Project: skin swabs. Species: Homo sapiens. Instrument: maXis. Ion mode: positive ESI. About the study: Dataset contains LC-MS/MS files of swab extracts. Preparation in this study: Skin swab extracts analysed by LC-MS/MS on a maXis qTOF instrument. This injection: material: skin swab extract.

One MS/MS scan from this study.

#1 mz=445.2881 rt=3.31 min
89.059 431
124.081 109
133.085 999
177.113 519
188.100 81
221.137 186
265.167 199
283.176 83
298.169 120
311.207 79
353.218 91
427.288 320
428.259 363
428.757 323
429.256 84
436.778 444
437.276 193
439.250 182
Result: Neutral losses: NH3 to 428.259. Fragments with one fitting formula: 89.059 C4H9O2+.
